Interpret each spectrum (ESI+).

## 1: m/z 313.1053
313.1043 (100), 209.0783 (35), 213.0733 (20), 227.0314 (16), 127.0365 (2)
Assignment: Best ion formula, uncertain: C16H18NaO5+. Confidence 0.50. Observed at 3.1 min.
Fragment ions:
  127.0365 = C4H8NaO3+ loss of C12H10O2
  209.0783 = C9H14NaO4+ loss of C7H4O
  213.0733 = C8H14NaO5+ loss of C8H4
  227.0314 = C11H8NaO4+ loss of C5H10O
  313.1043 = C16H18NaO5+ precursor

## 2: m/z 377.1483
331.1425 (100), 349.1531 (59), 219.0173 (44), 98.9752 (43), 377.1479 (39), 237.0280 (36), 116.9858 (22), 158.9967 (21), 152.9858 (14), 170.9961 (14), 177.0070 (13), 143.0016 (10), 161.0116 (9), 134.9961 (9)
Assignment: Likely calcium adduct ion: CaC15H29O8+. Confidence 0.68. Observed at 4.3 min.

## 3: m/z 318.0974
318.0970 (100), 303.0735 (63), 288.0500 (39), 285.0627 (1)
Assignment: C16H16NO6+; most likely C16H15NO6 as [M+H]+. No structure assigned. Class: Quinolines and derivatives. Confidence 0.74. Observed at 4.5 min.
Fragment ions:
  288.0500 = C14H10NO6+ loss of C2H6
  303.0735 = C15H13NO6+•
  318.0970 = C16H16NO6+ precursor

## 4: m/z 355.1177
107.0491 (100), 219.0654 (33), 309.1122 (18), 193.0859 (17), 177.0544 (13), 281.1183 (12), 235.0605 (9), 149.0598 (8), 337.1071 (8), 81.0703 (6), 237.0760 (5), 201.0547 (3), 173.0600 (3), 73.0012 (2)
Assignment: [M+H]+ of C20H18O6; a weak lead is CC1(C)C=Cc2c(cc(O)c3c2OC(c2ccc(O)cc2)C(O)C3=O)O1 or something close to it. Confidence 0.50. Observed at 4.7 min.
Fragment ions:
  81.0703 = C6H9+
  107.0491 = C7H7O+
  149.0598 = C9H9O2+
  177.0544 = C10H9O3+ loss of C10H10O3
  193.0859 = C11H13O3+ loss of C9H6O3
  219.0654 = C12H11O4+ loss of C8H8O2
  235.0605 = C12H11O5+ loss of C8H8O
  237.0760 = C12H13O5+ loss of C8H6O
  309.1122 = C19H17O4+ loss of CH2O2
  337.1071 = C20H17O5+ loss of H2O
Chance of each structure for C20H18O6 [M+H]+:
  0.25 CC1(C)C=Cc2c(cc(O)c3c2OC(c2ccc(O)cc2)C(O)C3=O)O1
  0.04 Phellodensin A, C=C(C)C1Cc2c(cc(O)c3c2OC(c2ccc(O)cc2)C(O)C3=O)O1
  0.04 CC1(C)C=Cc2c(cc3c(c2O)C(=O)C(O)C(c2ccc(O)cc2)O3)O1
  0.03 C=C(C)C1Cc2c(cc3c(c2O)C(=O)C(O)C(c2ccc(O)cc2)O3)O1
  0.64 other

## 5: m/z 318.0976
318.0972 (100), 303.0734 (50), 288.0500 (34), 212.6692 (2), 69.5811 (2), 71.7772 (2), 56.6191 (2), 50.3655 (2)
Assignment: C16H16NO6+; most likely C16H15NO6 as [M+H]+. No structure assigned. Confidence 0.74. Observed at 4.8 min.
Fragment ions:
  288.0500 = C14H10NO6+ loss of C2H6
  303.0734 = C15H13NO6+•
  318.0972 = C16H16NO6+ precursor

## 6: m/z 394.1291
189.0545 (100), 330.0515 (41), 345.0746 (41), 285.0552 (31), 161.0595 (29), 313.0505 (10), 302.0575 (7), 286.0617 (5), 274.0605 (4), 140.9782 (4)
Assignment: Candidate ion formulas, none certain: C22H20NO6+ (91% of fragment height). Under C22H20NO6+: fragment formulas: 345.0746 C21H13O5+, 189.0545 C11H9O3+, 161.0595 C10H9O2+. Observed at 7.0 min.

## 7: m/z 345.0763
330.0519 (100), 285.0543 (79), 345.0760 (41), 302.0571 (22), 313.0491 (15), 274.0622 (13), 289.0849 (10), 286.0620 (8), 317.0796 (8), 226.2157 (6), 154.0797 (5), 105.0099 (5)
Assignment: Best ion formula, uncertain: C21H13O5+. Confidence 0.72. Observed at 7.1 min.
Fragment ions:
  274.0622 = C18H10O3+•
  289.0849 = C19H13O3+ loss of C2O2
  302.0571 = C19H10O4+•
  317.0796 = C20H13O4+ loss of CO
  345.0760 = C21H13O5+ precursor

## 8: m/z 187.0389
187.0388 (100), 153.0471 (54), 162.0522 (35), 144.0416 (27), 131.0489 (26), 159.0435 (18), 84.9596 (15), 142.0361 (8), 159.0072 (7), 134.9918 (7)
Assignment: C11H7O3+; most likely C11H6O3 as [M+H]+. No structure assigned. Observed at 7.8 min.

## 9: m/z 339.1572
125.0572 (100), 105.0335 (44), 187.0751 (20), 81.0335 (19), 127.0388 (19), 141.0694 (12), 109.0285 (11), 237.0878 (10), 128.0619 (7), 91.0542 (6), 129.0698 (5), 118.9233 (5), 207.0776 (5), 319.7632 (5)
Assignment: Low-mass fragments fit 141.0694 C11H9+, 129.0698 C10H9+, 127.0388 C6H7O3+, 109.0285 C6H5O2+, 91.0542 C7H7+, 81.0335 C5H5O+. Candidate ion formulas, none certain: C19H24NaO4+ (83% of fragment height). Observed at 8.3 min.

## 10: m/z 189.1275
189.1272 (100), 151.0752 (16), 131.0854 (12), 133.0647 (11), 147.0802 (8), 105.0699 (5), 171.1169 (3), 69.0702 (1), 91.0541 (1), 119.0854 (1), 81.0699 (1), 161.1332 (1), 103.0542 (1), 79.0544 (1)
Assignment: Ion formula C13H17O+; adduct and structure open. Confidence 0.99. Observed at 8.7 min.
Fragment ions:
  69.0702 = C5H9+ loss of C8H8O
  91.0541 = C7H7+ loss of C6H10O
  105.0699 = C8H9+ loss of C5H8O
  119.0854 = C9H11+ loss of C4H6O
  131.0854 = C10H11+ loss of C3H6O
  133.0647 = C9H9O+ loss of C4H8
  147.0802 = C10H11O+ loss of C3H6
  171.1169 = C13H15+ loss of H2O
  189.1272 = C13H17O+ precursor

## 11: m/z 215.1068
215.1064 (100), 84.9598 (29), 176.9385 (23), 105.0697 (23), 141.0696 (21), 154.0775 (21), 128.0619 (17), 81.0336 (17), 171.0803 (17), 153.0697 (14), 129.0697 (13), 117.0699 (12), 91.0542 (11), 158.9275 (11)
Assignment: Ion formula C14H15O2+; adduct and structure open. Confidence 1.00. Observed at 8.9 min.
Fragment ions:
  81.0336 = C5H5O+ loss of C9H10O
  91.0542 = C7H7+ loss of C7H8O2
  105.0697 = C8H9+ loss of C6H6O2
  117.0699 = C9H9+ loss of C5H6O2
  128.0619 = C10H8+•
  129.0697 = C10H9+ loss of C4H6O2
  141.0696 = C11H9+ loss of C3H6O2
  153.0697 = C12H9+ loss of C2H6O2
  154.0775 = C12H10+•
  171.0803 = C12H11O+ loss of C2H4O
  215.1064 = C14H15O2+ precursor

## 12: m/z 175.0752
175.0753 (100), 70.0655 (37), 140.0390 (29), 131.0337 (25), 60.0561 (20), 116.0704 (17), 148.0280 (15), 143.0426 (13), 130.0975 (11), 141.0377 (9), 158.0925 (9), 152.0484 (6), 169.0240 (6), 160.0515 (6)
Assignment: Mass differences fit H2O + NH3 to 140.0390. Low-mass fragments fit 70.0655 C4H8N+. Often a marker: 70.0655 (proline immonium); isomers are possible. Observed at 8.9 min.

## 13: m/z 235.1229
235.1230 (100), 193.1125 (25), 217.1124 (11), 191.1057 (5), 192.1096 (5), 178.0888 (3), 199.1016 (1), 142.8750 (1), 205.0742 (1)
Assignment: Mass differences fit H2O to 217.1124, C2H2O to 193.1125. Observed at 9.0 min.

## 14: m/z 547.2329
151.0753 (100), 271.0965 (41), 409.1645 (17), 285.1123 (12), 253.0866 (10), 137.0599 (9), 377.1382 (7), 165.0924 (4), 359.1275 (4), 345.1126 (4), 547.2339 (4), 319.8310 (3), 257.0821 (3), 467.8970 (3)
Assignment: Best ion formula, uncertain: C32H35O8+. Confidence 0.56. Observed at 9.5 min.
Fragment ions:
  137.0599 = C8H9O2+
  151.0753 = C9H11O2+
  253.0866 = C16H13O3+
  271.0965 = C16H15O4+
  285.1123 = C17H17O4+
  377.1382 = C23H21O5+ loss of C9H14O3
  409.1645 = C24H25O6+ loss of C8H10O2
  547.2339 = C32H35O8+ precursor
Chance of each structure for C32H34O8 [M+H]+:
  0.29 COc1ccc(CCc2cc(O)cc(O)c2-c2c(O)cc(O)cc2CCc2ccc(OC)c(OC)c2)cc1OC
  0.71 other

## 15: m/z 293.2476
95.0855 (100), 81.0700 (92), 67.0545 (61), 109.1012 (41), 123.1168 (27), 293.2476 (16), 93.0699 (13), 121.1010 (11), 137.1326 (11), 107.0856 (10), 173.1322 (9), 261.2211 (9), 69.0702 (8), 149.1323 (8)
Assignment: Tentatively the lipid FA 18:3 methyl ester (C19H32O2, [M+H]+). Confidence 0.84. Observed at 15.1 min.
Fragment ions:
  67.0545 = C5H7+
  69.0702 = C5H9+
  81.0700 = C6H9+
  93.0699 = C7H9+
  95.0855 = C7H11+ loss of C12H22O2
  107.0856 = C8H11+ loss of C11H22O2
  109.1012 = C8H13+ loss of C11H20O2
  121.1010 = C9H13+ loss of C10H20O2
  123.1168 = C9H15+ loss of C10H18O2
  137.1326 = C10H17+ loss of C9H16O2
  149.1323 = C11H17+ loss of C8H16O2
  261.2211 = C18H29O+ loss of CH4O
  293.2476 = C19H33O2+ precursor

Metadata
Mass spectrometer: Q Exactive
Preparation in this study: Natural product library plates analysed by LC-MS/MS, Q Exactive, positive ionisation mode.
Sample metadata: material: natural product library plate; method: Q Exactive, positive mode
Dataset: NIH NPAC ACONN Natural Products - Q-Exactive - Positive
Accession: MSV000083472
